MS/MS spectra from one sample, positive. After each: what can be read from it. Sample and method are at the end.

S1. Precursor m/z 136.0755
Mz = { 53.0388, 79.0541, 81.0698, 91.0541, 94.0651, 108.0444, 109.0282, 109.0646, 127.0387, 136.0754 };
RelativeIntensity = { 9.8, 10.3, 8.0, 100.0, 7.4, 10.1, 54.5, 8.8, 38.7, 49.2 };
ion = ["C4H5+ (C4H5NO lost)", "C6H7+ (C2H3NO lost)", "C6H9+ (C2HNO lost)", "C7H7+ (CH3NO lost)", "C6H8N+ (C2H2O lost)", "C6H6NO+ (C2H4 lost)", "", "C7H9O+ (HCN lost)", "", "precursor"]
-> The ion is C8H10NO+. This scan alone may not settle the call. RT = 100 s

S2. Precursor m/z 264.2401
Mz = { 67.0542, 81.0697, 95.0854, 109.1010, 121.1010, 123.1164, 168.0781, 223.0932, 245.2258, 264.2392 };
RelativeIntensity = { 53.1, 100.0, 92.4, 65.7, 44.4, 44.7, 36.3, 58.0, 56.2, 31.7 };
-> Tentative composition C18H31O+. What was isolated is the M+1 isotope of that ion. RT = 110 s

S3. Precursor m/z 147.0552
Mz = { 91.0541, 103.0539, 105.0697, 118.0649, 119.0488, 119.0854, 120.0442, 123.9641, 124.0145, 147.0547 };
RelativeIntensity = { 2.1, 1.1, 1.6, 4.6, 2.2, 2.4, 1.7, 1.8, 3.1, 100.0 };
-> Likely formula C8H6N2O ([M+H]+, ion C8H7N2O+). RT = 135 s

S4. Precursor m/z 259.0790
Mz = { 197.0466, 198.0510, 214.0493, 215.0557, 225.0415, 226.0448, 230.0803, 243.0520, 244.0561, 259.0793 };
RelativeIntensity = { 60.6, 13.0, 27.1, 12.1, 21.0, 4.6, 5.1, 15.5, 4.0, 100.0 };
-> Tentative composition C14H12NO4+. What was isolated is the M+1 isotope of that ion. RT = 257 s

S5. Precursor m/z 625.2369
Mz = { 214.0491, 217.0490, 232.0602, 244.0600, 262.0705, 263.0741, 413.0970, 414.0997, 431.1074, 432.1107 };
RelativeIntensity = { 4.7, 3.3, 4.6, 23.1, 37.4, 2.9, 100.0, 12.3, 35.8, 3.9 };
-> Not annotated. RT = 394 s

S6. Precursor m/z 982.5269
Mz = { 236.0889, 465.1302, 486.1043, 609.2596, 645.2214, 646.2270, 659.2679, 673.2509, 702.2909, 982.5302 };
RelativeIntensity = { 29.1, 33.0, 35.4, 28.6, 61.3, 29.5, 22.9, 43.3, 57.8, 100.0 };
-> No annotation. RT = 485 s

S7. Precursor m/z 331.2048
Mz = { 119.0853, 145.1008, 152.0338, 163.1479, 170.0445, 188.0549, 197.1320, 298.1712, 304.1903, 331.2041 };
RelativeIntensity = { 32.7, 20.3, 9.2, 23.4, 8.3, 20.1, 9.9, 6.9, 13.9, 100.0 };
ion = ["C9H11+", "C11H13+", "", "C12H19+", "", "", "C15H17+", "C23H22+•", "", "precursor"]
-> Likely formula C24H26O ([M+H]+, ion C24H27O+). RT = 498 s

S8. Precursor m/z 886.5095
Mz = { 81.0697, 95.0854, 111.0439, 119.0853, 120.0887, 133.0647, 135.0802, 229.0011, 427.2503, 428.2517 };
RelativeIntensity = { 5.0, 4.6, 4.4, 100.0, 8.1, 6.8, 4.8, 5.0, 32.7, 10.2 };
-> Fragments with one fitting formula: 119.0853 C9H11+, 81.0697 C6H9+. RT = 630 s

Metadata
Acquired on: Q Exactive
Time: 3 weeks
Run type: medium control
Material: fungal culture extract
Method: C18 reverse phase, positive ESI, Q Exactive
Extract: ethyl acetate
Project: Chemical and Genetic Fungal Diversity
